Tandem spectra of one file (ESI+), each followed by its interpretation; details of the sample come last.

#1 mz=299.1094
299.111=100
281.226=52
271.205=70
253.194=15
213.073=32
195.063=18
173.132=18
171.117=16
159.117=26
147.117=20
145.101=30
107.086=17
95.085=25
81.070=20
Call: C12H20NaO7+; most likely C12H20O7 as [M+Na]+. No structure assigned. This scan alone may not settle the call. (p = 0.85). tR 540 s.
Candidates for C12H20O7 [M+Na]+, with the chance of each: 0.29 3R-[3R-(3R-Hydroxybutyryloxy)-butyryloxy)buteric acid, CC(O)CC(=O)OC(C)CC(=O)OC(C)CC(=O)O; 0.71 not listed
Fragment ions: 299.111 = C12H20NaO7+ precursor; 213.073 = C8H14NaO5+ (loss of C4H6O2); 195.063 = C8H12NaO4+; 147.117 = C11H15+; 145.101 = C11H13+; 107.086 = C8H11+; 95.085 = C7H11+; 81.070 = C6H9+

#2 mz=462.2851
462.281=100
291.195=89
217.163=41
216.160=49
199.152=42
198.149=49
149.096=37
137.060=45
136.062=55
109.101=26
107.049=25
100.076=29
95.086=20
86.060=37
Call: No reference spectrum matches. No formula scored well. Low-mass fragments fit 149.096 C10H13O+, 136.062 C5H6N5+, 109.101 C8H13+, 107.049 C7H7O+, 100.076 C5H10NO+, 95.086 C7H11+, 86.060 C4H8NO+. tR 542 s.

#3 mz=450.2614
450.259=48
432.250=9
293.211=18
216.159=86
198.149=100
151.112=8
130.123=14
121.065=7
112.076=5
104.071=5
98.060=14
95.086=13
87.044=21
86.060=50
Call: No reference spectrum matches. Ranked ion formulas (unconfirmed): C21H41NO7P+, score 0.62; C28H36NO4+, score 0.26. If right, neutral C21H40NO7P, [M+H]+. Assuming C21H41NO7P+: main product ions: 432.250 C21H39NO6P+, 293.211 C18H29O3+, 216.159 C11H22NO3+, 198.149 C11H20NO2+, 151.112 C10H15O+, 130.123 C7H16NO+, 121.065 C8H9O+, 112.076 C6H10NO+, 104.071 C4H10NO2+, 98.060 C5H8NO+, 95.086 C7H11+, 87.044 C4H7O2+, 86.060 C4H8NO+. tR 545 s.

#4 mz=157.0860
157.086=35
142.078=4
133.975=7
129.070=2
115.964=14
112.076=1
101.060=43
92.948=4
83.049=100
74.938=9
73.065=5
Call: Tentative composition C8H13O3+. (p = 0.59). tR 547 s.
Fragment ions: 157.086 = C8H13O3+ precursor; 101.060 = C5H9O2+ (loss of C3H4O); 83.049 = C5H7O+ (loss of C3H6O2); 73.065 = C4H9O+ (loss of C4H4O2)

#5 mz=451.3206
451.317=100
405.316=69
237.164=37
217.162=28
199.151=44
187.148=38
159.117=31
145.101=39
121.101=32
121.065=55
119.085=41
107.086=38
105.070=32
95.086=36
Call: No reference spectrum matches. No formula scored well. Losses from the precursor: CH2O2 to 405.316. Low-mass fragments fit 159.117 C12H15+, 145.101 C11H13+, 121.101 C9H13+, 121.065 C8H9O+, 119.085 C9H11+, 107.086 C8H11+, 105.070 C8H9+, 95.086 C7H11+. tR 547 s.

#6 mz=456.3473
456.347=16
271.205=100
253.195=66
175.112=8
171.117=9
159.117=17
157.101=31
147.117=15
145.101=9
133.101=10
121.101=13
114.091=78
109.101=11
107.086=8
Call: [M+H]+ of C29H45NO3; best candidate, uncertain: N-Acetylsolasodine, CC(=O)N1CC(C)CCC12OC1CC3C4CC=C5CC(O)CCC5(C)C4CCC3(C)C1C2C. (p = 0.56). tR 550 s.
Candidates for C29H45NO3 [M+H]+, with the chance of each: 0.56 N-Acetylsolasodine, CC(=O)N1CC(C)CCC12OC1CC3C4CC=C5CC(O)CCC5(C)C4CCC3(C)C1C2C; 0.05 CC(=O)NCC(C)CCC1=C(C)C2C(CC3C4CC=C5CC(O)CCC5(C)C4CCC32C)O1; 0.39 not listed
Fragment ions: 456.347 = C29H46NO3+ precursor; 271.205 = C19H27O+; 253.195 = C19H25+; 175.112 = C12H15O+; 171.117 = C13H15+; 159.117 = C12H15+; 157.101 = C12H13+; 147.117 = C11H15+; 145.101 = C11H13+; 133.101 = C10H13+; 121.101 = C9H13+; 114.091 = C6H12NO+; 109.101 = C8H13+; 107.086 = C8H11+

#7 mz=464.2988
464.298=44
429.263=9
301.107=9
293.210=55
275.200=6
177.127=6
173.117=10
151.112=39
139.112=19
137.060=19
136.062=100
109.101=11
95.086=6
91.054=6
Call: Tentative composition C24H43NNaO6+. Another ion of the same compound would help confirm this. (p = 0.78). tR 551 s.
Fragment ions: 464.298 = C24H43NNaO6+ precursor; 293.210 = C18H29O3+; 275.200 = C18H27O2+; 177.127 = C12H17O+; 173.117 = C9H17O3+; 151.112 = C10H15O+; 139.112 = C9H15O+; 137.060 = C8H9O2+; 109.101 = C8H13+; 95.086 = C7H11+; 91.054 = C7H7+

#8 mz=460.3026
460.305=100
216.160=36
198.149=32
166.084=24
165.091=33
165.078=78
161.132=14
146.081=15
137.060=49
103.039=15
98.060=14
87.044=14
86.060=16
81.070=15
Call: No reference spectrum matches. Ranked ion formulas (unconfirmed): C22H42N3O7+, score 0.09. Low-mass fragments fit 161.132 C12H17+, 146.081 C6H12NO3+, 103.039 C4H7O3+, 98.060 C5H8NO+, 87.044 C4H7O2+, 86.060 C4H8NO+, 81.070 C6H9+. tR 557 s.

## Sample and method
Organism: Solanum lycopersicum
Acquired on: Q Exactive
Method: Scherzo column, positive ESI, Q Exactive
Material: Roots
Extract: methanol-water (1:1)
Study: Tomato Endophyte Positive Mode
Tags: Tomato, Endophyte
